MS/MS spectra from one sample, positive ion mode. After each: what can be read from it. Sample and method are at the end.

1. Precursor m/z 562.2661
strong (>30%): 201.1232 [C9H17N2O3+] 312.1711 [C18H22N3O2+] 562.2665 [precursor]
medium (5-30%): 84.0804 [C5H10N+] 86.0961 [C5H12N+] 120.0803 [C8H10N+] 159.0914 [C10H11N2+] 160.0949 165.1027 [C9H13N2O+] 193.0977 [C10H13N2O2+] 202.1264 215.1396 [C10H19N2O3+] 243.1341 [C11H19N2O4+] 244.1371 319.2346 320.2371 [C23H30N+] 415.1983 [C21H27N4O5+]
weak (<5%): 102.0913 [C5H12NO+]
-> Likely formula C30H35N5O6 ([M+H]+, ion C30H36N5O6+). Class: Carboxylic acids and derivatives. This scan alone may not settle the call. RT = 5.1 min

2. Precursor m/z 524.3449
strong (>30%): 70.0651 [C4H8N+] 169.1334 [C9H17N2O+] 197.1282 [C10H17N2O2+] 312.1913 [C15H26N3O4+]
medium (5-30%): 72.0808 [C4H10N+] 86.0964 [C5H12N+] 116.0705 [C5H10NO2+] 183.1491 [C10H19N2O+] 185.1649 [C10H21N2O+] 211.1440 [C11H19N2O2+] 213.1593 [C11H21N2O2+] 280.1293 [C13H18N3O4+] 310.2115 [C16H28N3O3+] 342.2376 [C17H32N3O4+] 409.2796 [C21H37N4O4+]
weak (<5%): 215.1392 [C10H19N2O3+] 239.2123
-> [M+H]+ of C26H45N5O6; a weak lead is CC(C)CC(NC(=O)C(N)C(C)C)C(=O)N1CCCC1C(=O)NC(C(=O)N1CCCC1C(=O)O)C(C)C or something close to it. Class: Polypeptides. RT = 5.2 min.
Structure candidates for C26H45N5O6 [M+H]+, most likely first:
CC(C)CC(NC(=O)C(N)C(C)C)C(=O)N1CCCC1C(=O)NC(C(=O)N1CCCC1C(=O)O)C(C)C 36%
CCC(C)C(NC(=O)C(N)C(C)C)C(=O)N1CCCC1C(=O)NC(C(=O)N1CCCC1C(=O)O)C(C)C (in silico) 3%
other 61%

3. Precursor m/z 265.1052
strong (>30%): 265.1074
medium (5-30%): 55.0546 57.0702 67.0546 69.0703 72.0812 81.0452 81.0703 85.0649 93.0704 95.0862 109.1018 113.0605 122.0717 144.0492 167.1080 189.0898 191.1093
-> Small ions: 109.1018 C8H13+, 95.0862 C7H11+, 93.0704 C7H9+, 85.0649 C5H9O+, 81.0703 C6H9+, 81.0452 C4H5N2+, 72.0812 C4H10N+, 69.0703 C5H9+, 67.0546 C5H7+, 57.0702 C4H9+, 55.0546 C4H7+. No confident formula. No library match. RT = 5.2 min

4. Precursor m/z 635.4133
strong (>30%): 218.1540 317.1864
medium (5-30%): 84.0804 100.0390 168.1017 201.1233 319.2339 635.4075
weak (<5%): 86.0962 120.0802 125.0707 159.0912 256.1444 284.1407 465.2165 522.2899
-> Small ions: 100.0390 C4H6NO2+, 84.0804 C5H10N+. Ranked ion formulas (unconfirmed): C31H59N2O11+ 0.26. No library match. RT = 5.1 min

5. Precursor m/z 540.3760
strong (>30%): 169.1336 [C9H17N2O+] 197.1288 [C10H17N2O2+] 229.1554 [C11H21N2O3+] 328.2244
medium (5-30%): 72.0806 [C4H10N+] 86.0961 [C5H12N+] 136.0752 [C8H10NO+] 139.1229 [C8H15N2+] 167.1179 [C9H15N2O+] 185.1653 [C10H21N2O+] 195.1130 [C10H15N2O2+] 213.1602 [C11H21N2O2+] 215.1403 231.1702 [C11H23N2O3+] 263.1398 [C14H19N2O3+] 264.1431 310.2136 [C16H28N3O3+] 425.1678
-> Best ion formula, uncertain: C27H50N5O6+. RT = 5.2 min.
Structure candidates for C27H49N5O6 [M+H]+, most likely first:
CCC(C)C(NC(=O)C(CC(C)C)NC(=O)C(N)C(C)C)C(=O)NC(C(=O)N1CCCC1C(=O)O)C(C)C 6%
CCC(C)C(NC(=O)C(NC(=O)C1CCCN1)C(C)C)C(=O)NC(C(=O)NC(C(=O)O)C(C)C)C(C)CC (in silico) 5%
other 89%

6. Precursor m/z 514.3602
strong (>30%): 72.0805 [C4H10N+] 86.0961 [C5H12N+] 116.0703 [C5H10NO2+] 127.0863 [C6H11N2O+] 129.1019 [C6H13N2O+] 159.0914 [C10H11N2+] 187.0865 [C11H11N2O+] 229.1547 [C11H21N2O3+] 258.1601 [C15H20N3O+] 286.1554
medium (5-30%): 70.0648 [C4H8N+] 84.0805 [C5H10N+] 130.0649 [C9H8N+] 132.0806 [C9H10N+] 199.1799 [C11H23N2O+] 242.1863 [C12H24N3O2+] 260.1970 [C12H26N3O3+] 399.2400
-> Likely formula C25H47N5O6 ([M+H]+, ion C25H48N5O6+). This scan alone may not settle the call. RT = 5.1 min

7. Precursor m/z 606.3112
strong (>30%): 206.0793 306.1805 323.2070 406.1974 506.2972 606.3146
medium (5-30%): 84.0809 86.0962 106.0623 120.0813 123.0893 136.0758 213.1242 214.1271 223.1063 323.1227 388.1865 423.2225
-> Small ions: 136.0758 C8H10NO+, 120.0813 C8H10N+, 86.0962 C5H12N+, 84.0809 C5H10N+. Often a marker: 136.0758 (tyrosine immonium), 120.0813 (phenylalanine immonium), 86.0962 (leucine or isoleucine immonium); isomers are possible. No confident formula. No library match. RT = 5.1 min

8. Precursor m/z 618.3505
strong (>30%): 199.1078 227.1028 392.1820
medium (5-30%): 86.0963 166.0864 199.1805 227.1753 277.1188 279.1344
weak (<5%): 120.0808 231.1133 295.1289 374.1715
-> Small ions: 86.0963 C5H12N+. No confident formula. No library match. RT = 5.1 min

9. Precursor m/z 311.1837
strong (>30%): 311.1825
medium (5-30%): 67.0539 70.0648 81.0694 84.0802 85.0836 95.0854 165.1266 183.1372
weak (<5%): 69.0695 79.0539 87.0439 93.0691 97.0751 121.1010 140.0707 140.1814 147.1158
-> Small ions: 121.1010 C9H13+, 95.0854 C7H11+, 87.0439 C4H7O2+, 84.0802 C5H10N+, 81.0694 C6H9+, 79.0539 C6H7+, 70.0648 C4H8N+, 69.0695 C5H9+, 67.0539 C5H7+. Often a marker: 84.0802 (lysine or pipecolate immonium), 70.0648 (proline immonium); isomers are possible. No confident formula. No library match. RT = 5.2 min

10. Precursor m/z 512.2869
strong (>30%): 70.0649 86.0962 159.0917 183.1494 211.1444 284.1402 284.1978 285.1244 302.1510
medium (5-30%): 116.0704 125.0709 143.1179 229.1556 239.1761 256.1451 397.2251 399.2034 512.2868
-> Small ions: 159.0917 C10H11N2+, 143.1179 C7H15N2O+, 125.0709 C6H9N2O+, 116.0704 C5H10NO2+, 86.0962 C5H12N+, 70.0649 C4H8N+. Often a marker: 159.0917 (tryptophan immonium), 86.0962 (leucine or isoleucine immonium), 70.0649 (proline immonium); isomers are possible. No confident formula. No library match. RT = 5.1 min

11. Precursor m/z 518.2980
strong (>30%): 86.0963 [C5H12N+] 157.1337 [C8H17N2O+] 159.0919 [C10H11N2+] 175.0869 [C10H11N2O+] 316.1672 [C19H24O4+•]
medium (5-30%): 70.0650 [C4H8N+] 72.0806 [C4H10N+] 89.0597 116.1068 [C6H14NO+] 120.0808 [C8H10N+] 157.0762 [C10H9N2+] 185.0715 [C11H9N2O+] 185.1293 [C9H17N2O2+] 288.1358 301.1561 [C17H21N2O3+] 318.1826 334.1753 [C17H24N3O4+] 387.2076 [C25H27N2O2+]
-> Likely formula C26H39N5O6 ([M+H]+, ion C26H40N5O6+). This scan alone may not settle the call. RT = 5.1 min.
Structure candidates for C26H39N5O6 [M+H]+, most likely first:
CCC(C)C(NC(=O)C(N)C(C)O)C(=O)NC(Cc1c[nH]c2ccccc12)C(=O)NC(C(=O)O)C(C)C (in silico) 7%
CC(C)CC(NC(=O)C(N)C(C)O)C(=O)NC(Cc1c[nH]c2ccccc12)C(=O)NC(C(=O)O)C(C)C (in silico) 4%
other 89%

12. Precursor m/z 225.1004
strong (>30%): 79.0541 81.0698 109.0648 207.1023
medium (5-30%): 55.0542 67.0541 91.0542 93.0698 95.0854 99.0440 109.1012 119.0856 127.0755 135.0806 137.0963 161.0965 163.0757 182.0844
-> Small ions: 135.0806 C9H11O+, 119.0856 C9H11+, 109.1012 C8H13+, 109.0648 C7H9O+, 95.0854 C7H11+, 93.0698 C7H9+, 91.0542 C7H7+, 81.0698 C6H9+, 79.0541 C6H7+, 67.0541 C5H7+, 55.0542 C4H7+. No confident formula. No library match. RT = 5.2 min

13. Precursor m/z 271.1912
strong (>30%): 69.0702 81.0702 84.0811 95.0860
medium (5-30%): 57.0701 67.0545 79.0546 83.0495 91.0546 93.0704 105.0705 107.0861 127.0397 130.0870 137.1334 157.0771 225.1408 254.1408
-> Small ions: 127.0397 C6H7O3+, 107.0861 C8H11+, 95.0860 C7H11+, 93.0704 C7H9+, 84.0811 C5H10N+, 83.0495 C5H7O+, 81.0702 C6H9+, 79.0546 C6H7+, 69.0702 C5H9+, 67.0545 C5H7+, 57.0701 C4H9+. Often a marker: 84.0811 (lysine or pipecolate immonium); isomers are possible. No confident formula. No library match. RT = 5.2 min

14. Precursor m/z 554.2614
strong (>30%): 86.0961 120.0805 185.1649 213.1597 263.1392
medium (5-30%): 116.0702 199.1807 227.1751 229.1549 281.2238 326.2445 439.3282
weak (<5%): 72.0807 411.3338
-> Small ions: 120.0805 C8H10N+, 116.0702 C5H10NO2+, 86.0961 C5H12N+. Often a marker: 120.0805 (phenylalanine immonium), 86.0961 (leucine or isoleucine immonium); isomers are possible. No confident formula. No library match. RT = 5.2 min

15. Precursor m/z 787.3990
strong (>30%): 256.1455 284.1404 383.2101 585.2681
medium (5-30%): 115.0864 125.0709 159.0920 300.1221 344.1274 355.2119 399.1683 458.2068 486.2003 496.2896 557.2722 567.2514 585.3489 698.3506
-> Small ions: 159.0920 C10H11N2+, 125.0709 C6H9N2O+, 115.0864 C5H11N2O+. No confident formula. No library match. RT = 5.1 min

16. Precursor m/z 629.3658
strong (>30%): 116.0706 [C5H10NO2+] 120.0808 [C8H10N+] 127.0866 [C6H11N2O+] 155.0816 [C7H11N2O2+] 201.1239 [C9H17N2O3+] 217.1343 [C13H17N2O+] 245.1290 [C14H17N2O2+] 263.1400 [C14H19N2O3+] 274.1562 302.1514 [C18H22O4+•] 417.2161 [C23H31NO6+•] 486.3085 [C26H40N5O4+] 514.3041
medium (5-30%): 86.0964 [C5H12N+] 360.1936 387.2430 [C26H31N2O+] 415.2368 [C24H33NO5+•] 629.3714 [precursor]
-> Best ion formula, uncertain: C32H49N6O7+. RT = 5.1 min

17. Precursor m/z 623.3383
strong (>30%): 623.3406 [precursor]
medium (5-30%): 86.0964 [C5H12N+] 93.0699 [C7H9+] 95.0858 [C7H11+] 123.0891 [C5H12N2Na+] 136.0760 [C8H10NO+] 149.1329 [C11H17+] 177.1283 [C12H17O+] 195.1386 [C12H19O2+] 196.1419 [C8H19N3NaO+] 197.1444 223.1061 [C9H16N2NaO3+] 293.1140 295.1230 323.2077 326.2084 423.2236 [C20H31N4O6+] 523.3278
-> Best ion formula, uncertain: C27H48N6NaO9+. RT = 5.1 min

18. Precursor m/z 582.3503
strong (>30%): 166.0864 [C9H12NO2+]
medium (5-30%): 84.0808 [C5H10N+] 86.0964 [C5H12N+] 201.1236 [C9H17N2O3+] 283.1295 [C13H19N2O5+] 301.1400 [C13H21N2O6+] 501.2551
weak (<5%): 183.1132 184.0969
-> Best ion formula, uncertain: C28H48N5O8+. RT = 5.1 min

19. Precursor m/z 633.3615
strong (>30%): 320.1618
medium (5-30%): 84.0808 [C5H10N+] 86.0964 [C5H12N+] 120.0814 [C8H10N+] 127.0863 [C6H11N2O+] 155.0816 [C7H11N2O2+] 159.0919 [C10H11N2+] 165.1030 [C9H13N2O+] 183.1128 [C9H15N2O2+] 201.1239 [C9H17N2O3+] 296.1985 407.2312 520.3126 [C26H42N5O6+]
weak (<5%): 116.0710 [C5H10NO2+] 211.1084 [C10H15N2O3+] 233.1508 [C11H17N6+] 401.2441 [C23H33N2O4+] 433.2530
-> Likely formula C31H48N6O8 ([M+H]+, ion C31H49N6O8+). This scan alone may not settle the call. RT = 5.1 min

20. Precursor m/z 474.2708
strong (>30%): 159.0918 260.1495 [C12H22NO5+]
medium (5-30%): 70.0652 [C4H8N+] 72.0808 [C4H10N+] 81.0698 [C6H9+] 86.0964 [C5H12N+] 115.0387 [C5H7O3+] 123.1168 [C9H15+] 130.0654 [C9H8N+] 132.0807 [C9H10N+] 187.0869 220.1181 [C9H18NO5+] 229.0974 244.1081 301.1550 318.1821 343.1768 474.2702 [precursor]
-> Likely formula C23H39NO9 ([M+H]+, ion C23H40NO9+). This scan alone may not settle the call. RT = 5.1 min.
Structure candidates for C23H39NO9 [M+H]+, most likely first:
COC(=O)CCC(=O)OCCOCCN1C(C)(C)CC(OC(=O)CCC(=O)OC)CC1(C)C (in silico) 18%
other 82%

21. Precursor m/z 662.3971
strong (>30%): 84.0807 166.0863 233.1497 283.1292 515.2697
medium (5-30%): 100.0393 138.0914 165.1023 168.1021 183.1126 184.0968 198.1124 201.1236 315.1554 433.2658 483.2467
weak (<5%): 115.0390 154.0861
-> Small ions: 165.1023 C9H13N2O+, 138.0914 C8H12NO+, 100.0393 C4H6NO2+, 84.0807 C5H10N+. Often a marker: 84.0807 (lysine or pipecolate immonium); isomers are possible. No confident formula. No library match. RT = 5.1 min

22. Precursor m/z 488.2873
strong (>30%): 86.0962 [C5H12N+] 159.0918 [C10H11N2+] 199.1809 [C11H23N2O+] 262.1197 [C13H16N3O3+] 301.1563
medium (5-30%): 70.0650 [C4H8N+] 72.0806 [C4H10N+] 130.0652 [C9H8N+] 132.0808 [C9H10N+] 143.1179 [C7H15N2O+] 144.0809 [C10H10N+] 187.0869 [C11H11N2O+] 188.0708 [C11H10NO2+] 205.0979 [C11H13N2O2+] 216.1133 [C12H14N3O+] 227.1762 [C12H23N2O2+] 244.1079 [C13H14N3O2+] 318.1830 [C19H26O4+•]
-> Likely formula C25H37N5O5 ([M+H]+, ion C25H38N5O5+). RT = 5.1 min

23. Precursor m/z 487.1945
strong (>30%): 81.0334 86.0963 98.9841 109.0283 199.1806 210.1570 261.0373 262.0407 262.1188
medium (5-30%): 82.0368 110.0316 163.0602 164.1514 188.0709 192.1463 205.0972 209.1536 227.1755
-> Small ions: 109.0283 C6H5O2+, 86.0963 C5H12N+, 81.0334 C5H5O+. Often a marker: 86.0963 (leucine or isoleucine immonium); isomers are possible. No confident formula. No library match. RT = 5.2 min

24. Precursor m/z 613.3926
strong (>30%): 169.0975 [C8H13N2O2+] 300.1924 [C14H26N3O4+]
medium (5-30%): 86.0965 [C5H12N+] 141.1024 [C7H13N2O+] 183.1132 [C9H15N2O2+] 203.1395 [C9H19N2O3+] 296.1978 [C15H26N3O3+] 413.2764 [C20H37N4O5+]
weak (<5%): 183.1497 282.1819 [C14H24N3O3+]
-> Best ion formula, uncertain: C29H53N6O8+. RT = 5.0 min

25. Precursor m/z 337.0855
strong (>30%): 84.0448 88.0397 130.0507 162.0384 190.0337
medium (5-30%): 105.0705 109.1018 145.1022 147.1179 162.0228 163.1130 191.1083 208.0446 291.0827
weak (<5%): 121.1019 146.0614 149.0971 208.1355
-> Small ions: 109.1018 C8H13+, 105.0705 C8H9+, 88.0397 C3H6NO2+, 84.0448 C4H6NO+. Often a marker: 84.0448 (glutamate or glutamine fragment); isomers are possible. No confident formula. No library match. RT = 5.1 min

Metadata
Sample origin: Streptomyces coelicolor
Mass spectrometer: Orbitrap ID-X
This injection: method: Orbitrap ID-X LC-MS/MS; extract: butanol
Study: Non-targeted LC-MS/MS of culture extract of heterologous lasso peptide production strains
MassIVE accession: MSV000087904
